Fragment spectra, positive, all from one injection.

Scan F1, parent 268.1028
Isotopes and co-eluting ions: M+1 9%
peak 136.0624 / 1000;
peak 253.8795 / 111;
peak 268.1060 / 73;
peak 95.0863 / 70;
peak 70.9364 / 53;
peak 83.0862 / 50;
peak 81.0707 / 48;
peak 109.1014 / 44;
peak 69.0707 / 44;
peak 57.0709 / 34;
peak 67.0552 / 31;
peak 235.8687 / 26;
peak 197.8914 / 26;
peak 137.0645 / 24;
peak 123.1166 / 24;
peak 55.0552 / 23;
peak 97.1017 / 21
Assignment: [M+H]+ of C10H13N5O4; best candidate, uncertain: Adenosine, Nc1ncnc2c1ncn2C1OC(CO)C(O)C1O. Likely class: Purine nucleosides. It comes off at 19.9 min. Energy setting: 30.
Assigned peaks: 69.0707 C5H9+ (loss of C5H5N5O4); 81.0707 C6H9+ (loss of C4H5N5O4); 83.0862 C6H11+ (loss of C4H3N5O4); 95.0863 C7H11+ (loss of C3H3N5O4); 136.0624 C5H6N5+ (loss of C5H8O4); 268.1060 C10H14N5O4+ precursor
Possible structures for C10H13N5O4 [M+H]+ (probability): Adenosine, Nc1ncnc2c1ncn2C1OC(CO)C(O)C1O (53%); something else (47%)

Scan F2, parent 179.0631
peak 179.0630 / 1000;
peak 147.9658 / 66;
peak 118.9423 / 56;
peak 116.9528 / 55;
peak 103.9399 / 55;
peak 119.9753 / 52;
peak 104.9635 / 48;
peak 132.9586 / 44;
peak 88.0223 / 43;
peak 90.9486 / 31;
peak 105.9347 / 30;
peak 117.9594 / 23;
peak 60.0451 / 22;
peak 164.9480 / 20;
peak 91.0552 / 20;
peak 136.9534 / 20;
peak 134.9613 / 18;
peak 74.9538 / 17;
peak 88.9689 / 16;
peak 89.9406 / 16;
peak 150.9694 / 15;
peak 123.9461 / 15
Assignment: Likely inorganic or metal-containing ion. It comes off at 20.0 min. Energy setting: 30.

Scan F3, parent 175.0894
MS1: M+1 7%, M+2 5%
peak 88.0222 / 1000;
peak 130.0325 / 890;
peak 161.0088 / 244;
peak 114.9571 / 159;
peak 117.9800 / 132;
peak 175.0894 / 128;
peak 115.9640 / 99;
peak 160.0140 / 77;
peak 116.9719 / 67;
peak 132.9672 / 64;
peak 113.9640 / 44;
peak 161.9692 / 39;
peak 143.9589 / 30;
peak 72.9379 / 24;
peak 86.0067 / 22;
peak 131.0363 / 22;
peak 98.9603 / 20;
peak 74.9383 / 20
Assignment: Ion C7H15N2OS+, likely [M+H]+ of C7H14N2OS; structure open. It comes off at 19.9 min. Energy setting: 30.
Assigned peaks: 88.0222 C3H6NS+ (loss of C4H9NO); 130.0325 C5H8NOS+ (loss of C2H7N); 175.0894 C7H15N2OS+ precursor
Possible structures for C7H14N2OS [M+H]+ (probability): N,N-dimethylmorpholine-4-carbothioamide, CN(C)C(=S)N1CCOCC1 (36%); something else (64%)

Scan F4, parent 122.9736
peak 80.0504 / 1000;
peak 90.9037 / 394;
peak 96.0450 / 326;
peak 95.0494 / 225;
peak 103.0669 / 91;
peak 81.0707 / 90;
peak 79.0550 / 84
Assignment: No formula scored well. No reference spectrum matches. It comes off at 19.9 min. Energy setting: 30.

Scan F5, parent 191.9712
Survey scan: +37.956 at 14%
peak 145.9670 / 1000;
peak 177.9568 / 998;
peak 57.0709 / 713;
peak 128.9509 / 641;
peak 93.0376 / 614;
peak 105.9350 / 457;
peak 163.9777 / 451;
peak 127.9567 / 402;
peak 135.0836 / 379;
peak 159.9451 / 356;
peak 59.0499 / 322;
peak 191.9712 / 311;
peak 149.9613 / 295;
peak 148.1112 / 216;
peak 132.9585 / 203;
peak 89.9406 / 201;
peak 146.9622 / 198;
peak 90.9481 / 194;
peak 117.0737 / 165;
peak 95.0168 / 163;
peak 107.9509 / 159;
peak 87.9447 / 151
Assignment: Likely inorganic or metal-containing ion. It comes off at 20.0 min. Energy setting: 30.

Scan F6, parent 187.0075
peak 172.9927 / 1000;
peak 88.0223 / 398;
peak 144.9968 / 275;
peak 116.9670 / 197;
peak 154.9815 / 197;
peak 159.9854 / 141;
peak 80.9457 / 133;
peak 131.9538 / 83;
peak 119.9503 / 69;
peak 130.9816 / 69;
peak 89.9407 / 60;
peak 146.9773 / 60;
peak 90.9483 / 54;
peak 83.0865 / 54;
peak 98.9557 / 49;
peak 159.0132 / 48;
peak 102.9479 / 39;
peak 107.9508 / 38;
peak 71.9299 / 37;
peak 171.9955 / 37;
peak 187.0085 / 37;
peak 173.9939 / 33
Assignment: Losses from the precursor: CH4O to 154.9815, C2H2O to 144.9968. No formula scored well. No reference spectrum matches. It comes off at 20.0 min. Energy setting: 30.

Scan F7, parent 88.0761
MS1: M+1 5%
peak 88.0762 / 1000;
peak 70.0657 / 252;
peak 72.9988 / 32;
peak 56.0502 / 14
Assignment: The ion is C4H10NO+. It comes off at 20.0 min. Energy setting: 30.
Assigned peaks: 56.0502 C3H6N+ (loss of CH4O); 70.0657 C4H8N+ (loss of H2O); 88.0762 C4H10NO+ precursor
Possible structures (probability): Diethanolamine, OCCNCCO as [M+H-H2O]+ (28%); 1,2-dimethylaziridin-2-ol, CN1CC1(C)O as [M+H]+ (5%); 2-(1-Aziridinyl)ethanol, OCCN1CC1 as [M+H]+ (4%); something else (63%)

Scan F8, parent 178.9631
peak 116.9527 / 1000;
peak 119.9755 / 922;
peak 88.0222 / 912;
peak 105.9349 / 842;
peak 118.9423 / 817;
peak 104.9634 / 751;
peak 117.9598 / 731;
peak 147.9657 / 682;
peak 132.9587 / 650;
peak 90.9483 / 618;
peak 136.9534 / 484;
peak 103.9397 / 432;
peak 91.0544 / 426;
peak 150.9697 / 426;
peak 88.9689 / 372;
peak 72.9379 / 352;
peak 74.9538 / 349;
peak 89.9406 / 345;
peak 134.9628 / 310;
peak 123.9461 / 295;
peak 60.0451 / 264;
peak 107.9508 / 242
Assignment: Likely inorganic or metal-containing ion. It comes off at 20.0 min. Energy setting: 30.

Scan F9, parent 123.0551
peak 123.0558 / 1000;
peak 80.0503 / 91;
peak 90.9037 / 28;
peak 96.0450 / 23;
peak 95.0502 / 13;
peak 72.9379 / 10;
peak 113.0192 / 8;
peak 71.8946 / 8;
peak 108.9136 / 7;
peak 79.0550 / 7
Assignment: [M+H]+ of C6H6N2O; best candidate, uncertain: Nicotinamide, NC(=O)c1cccnc1. Likely class: Pyridines and derivatives. It comes off at 19.9 min. Energy setting: 30.
Assigned peaks: 80.0503 C5H6N+ (loss of HNCO); 96.0450 C5H6NO+ (loss of HCN); 123.0558 C6H7N2O+ precursor
Possible structures for C6H6N2O [M+H]+ (probability): Nicotinamide, NC(=O)c1cccnc1 (54%); Isonicotinamide, NC(=O)c1ccncc1 (5%); something else (41%)

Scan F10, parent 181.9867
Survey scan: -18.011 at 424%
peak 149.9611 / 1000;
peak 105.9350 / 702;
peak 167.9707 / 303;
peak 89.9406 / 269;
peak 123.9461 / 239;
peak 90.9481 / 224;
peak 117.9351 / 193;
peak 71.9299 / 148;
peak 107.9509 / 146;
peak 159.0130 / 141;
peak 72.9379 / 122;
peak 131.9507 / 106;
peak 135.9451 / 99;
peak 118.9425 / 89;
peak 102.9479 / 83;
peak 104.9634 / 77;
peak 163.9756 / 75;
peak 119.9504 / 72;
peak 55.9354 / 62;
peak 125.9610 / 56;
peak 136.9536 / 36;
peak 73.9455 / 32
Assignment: Likely inorganic or metal-containing ion. It comes off at 20.0 min. Energy setting: 30.

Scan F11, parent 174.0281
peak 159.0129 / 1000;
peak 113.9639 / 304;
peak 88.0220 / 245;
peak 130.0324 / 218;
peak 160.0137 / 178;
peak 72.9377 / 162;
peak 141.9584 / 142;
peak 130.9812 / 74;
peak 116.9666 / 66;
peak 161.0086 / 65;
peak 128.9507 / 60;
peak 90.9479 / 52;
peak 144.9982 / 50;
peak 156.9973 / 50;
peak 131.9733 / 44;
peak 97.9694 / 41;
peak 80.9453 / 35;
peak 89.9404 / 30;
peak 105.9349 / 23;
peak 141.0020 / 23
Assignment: Likely inorganic or metal-containing ion. It comes off at 20.0 min. Energy setting: 30.

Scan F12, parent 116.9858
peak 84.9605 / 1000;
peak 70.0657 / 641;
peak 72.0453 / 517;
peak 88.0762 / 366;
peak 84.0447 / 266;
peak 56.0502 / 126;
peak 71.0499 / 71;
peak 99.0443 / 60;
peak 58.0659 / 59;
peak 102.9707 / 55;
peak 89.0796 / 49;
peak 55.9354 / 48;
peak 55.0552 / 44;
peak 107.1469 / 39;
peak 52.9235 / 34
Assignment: Losses from the precursor: CH4O to 84.9605. No formula scored well. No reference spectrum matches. It comes off at 20.0 min. Energy setting: 30.

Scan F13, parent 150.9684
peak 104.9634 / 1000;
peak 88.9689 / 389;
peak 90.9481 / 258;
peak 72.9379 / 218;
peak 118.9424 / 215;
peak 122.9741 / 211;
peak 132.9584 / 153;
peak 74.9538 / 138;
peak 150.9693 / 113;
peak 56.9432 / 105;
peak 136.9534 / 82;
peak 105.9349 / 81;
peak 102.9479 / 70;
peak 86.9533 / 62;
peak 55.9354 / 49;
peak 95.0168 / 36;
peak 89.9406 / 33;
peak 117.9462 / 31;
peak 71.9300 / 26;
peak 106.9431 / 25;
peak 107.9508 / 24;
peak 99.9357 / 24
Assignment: Likely inorganic or metal-containing ion. It comes off at 20.0 min. Energy setting: 30.

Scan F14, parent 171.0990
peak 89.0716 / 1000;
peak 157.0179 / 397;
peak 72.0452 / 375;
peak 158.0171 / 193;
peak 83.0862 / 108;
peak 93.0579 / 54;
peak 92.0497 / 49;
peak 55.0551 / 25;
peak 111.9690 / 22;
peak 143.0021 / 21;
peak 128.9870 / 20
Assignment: Ion formula probably C12H12N+. The selected precursor is its M+1 isotope peak. It comes off at 19.9 min. Energy setting: 30.

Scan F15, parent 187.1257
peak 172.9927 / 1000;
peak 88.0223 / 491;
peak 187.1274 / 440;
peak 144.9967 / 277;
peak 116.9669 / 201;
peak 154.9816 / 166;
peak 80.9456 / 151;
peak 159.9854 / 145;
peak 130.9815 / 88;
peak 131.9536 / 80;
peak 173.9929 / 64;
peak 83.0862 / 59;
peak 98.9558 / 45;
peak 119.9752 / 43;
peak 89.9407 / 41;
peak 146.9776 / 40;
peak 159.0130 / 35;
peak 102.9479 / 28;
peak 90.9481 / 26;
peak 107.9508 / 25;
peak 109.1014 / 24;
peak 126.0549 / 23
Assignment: Ion C9H19N2S+, likely [M+H]+ of C9H18N2S; structure open. Some main peaks are unassigned, so the spectrum may be mixed. The spectrum may be mixed. It comes off at 19.9 min. Energy setting: 30.

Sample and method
Species: Homo sapiens
MS platform: Agilent 6545 QTOF
Material: breast cancer cells
Genotype: KDM2B knockdown (shKDM2B)
Strain: MDA-MB-231
Extract: 80% methanol
Sample: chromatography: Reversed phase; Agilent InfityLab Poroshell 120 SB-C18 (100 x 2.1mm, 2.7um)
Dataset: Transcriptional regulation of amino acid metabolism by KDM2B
